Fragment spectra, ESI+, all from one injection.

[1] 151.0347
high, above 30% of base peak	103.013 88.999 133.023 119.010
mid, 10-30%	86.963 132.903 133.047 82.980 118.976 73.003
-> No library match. No formula scored well. Losses from the precursor: H2O to 133.023. It comes off at 4.3 min.

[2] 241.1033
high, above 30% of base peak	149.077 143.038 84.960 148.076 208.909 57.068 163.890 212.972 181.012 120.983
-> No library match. No formula scored well. It comes off at 4.4 min.

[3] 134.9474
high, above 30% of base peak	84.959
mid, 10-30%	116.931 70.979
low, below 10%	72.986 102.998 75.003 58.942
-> Likely inorganic or metal-containing ion. It comes off at 4.5 min.

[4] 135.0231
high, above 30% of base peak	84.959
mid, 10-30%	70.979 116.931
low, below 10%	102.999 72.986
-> Likely inorganic or metal-containing ion. It comes off at 4.7 min.

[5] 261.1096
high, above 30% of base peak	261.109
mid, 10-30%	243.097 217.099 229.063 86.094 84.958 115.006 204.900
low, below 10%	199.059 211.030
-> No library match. No formula scored well. Losses from the precursor: H2O to 243.097. It comes off at 4.7 min.

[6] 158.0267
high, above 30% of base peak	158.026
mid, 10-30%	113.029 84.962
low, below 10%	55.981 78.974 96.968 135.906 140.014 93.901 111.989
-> Tentatively Cc1ncsc1CC(=O)O (C6H7NO2S, [M+H]+). It comes off at 4.8 min.

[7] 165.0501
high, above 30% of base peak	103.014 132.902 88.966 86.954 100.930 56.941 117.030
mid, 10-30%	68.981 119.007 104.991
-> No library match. No formula scored well. Losses from the precursor: C2H6O to 119.007. It comes off at 5.3 min.

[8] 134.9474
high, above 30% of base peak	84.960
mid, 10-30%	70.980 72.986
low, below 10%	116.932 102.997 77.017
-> Likely inorganic or metal-containing ion. It comes off at 5.5 min.

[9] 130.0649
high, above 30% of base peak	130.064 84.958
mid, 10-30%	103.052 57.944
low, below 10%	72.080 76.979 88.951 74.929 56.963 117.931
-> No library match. No formula scored well. Losses from the precursor: HCN to 103.052. It comes off at 5.5 min.

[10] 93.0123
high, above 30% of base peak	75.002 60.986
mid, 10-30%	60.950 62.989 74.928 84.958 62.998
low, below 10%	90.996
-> Likely inorganic or metal-containing ion. A better scan would help confirm this. It comes off at 5.7 min.

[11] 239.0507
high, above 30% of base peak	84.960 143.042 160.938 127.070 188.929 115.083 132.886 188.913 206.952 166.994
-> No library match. No formula scored well. It comes off at 6.0 min.

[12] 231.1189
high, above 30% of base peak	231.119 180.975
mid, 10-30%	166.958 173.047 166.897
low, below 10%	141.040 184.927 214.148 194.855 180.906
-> Tentative composition C9H20NaO5+. This ion alone may not settle the call. It comes off at 6.2 min.

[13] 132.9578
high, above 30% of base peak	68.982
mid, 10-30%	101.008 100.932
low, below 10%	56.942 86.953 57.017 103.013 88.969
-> Likely inorganic or metal-containing ion. It comes off at 6.3 min.

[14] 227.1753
high, above 30% of base peak	100.111 [C6H14N+] 114.090 [C6H12NO+]
mid, 10-30%	84.958 209.163 [C12H21N2O+] 194.965 200.901 227.173 [precursor] 177.027 194.928 190.910
-> Tentative composition C12H23N2O2+. It comes off at 6.3 min.

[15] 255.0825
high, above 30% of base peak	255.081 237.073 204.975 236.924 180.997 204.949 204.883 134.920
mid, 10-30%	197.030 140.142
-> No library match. No formula scored well. It comes off at 6.3 min.

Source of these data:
Species: Mus musculus
MS platform: 6545 Q-TOF LC/MS
Preparation in this study: BALF extracted with chloroform-methanol-water (1:3:1); LC-MS/MS on Agilent 6545 Q-TOF, Poroshell 120 SB-C18 column (2.1x100 mm, 2.7 um), positive mode.
Study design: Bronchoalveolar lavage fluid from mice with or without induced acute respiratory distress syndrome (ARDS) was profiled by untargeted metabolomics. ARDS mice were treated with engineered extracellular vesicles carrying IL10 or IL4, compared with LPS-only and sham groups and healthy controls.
Latitude and longitude as deposited: 40.00 N, 83.02 W
Treatment: LPS ARDS plus IL10 engineered EVs
Health: ARDS model
Material: bronchoalveolar lavage fluid
Extract: chloroform-methanol-water (1:3:1)
Project: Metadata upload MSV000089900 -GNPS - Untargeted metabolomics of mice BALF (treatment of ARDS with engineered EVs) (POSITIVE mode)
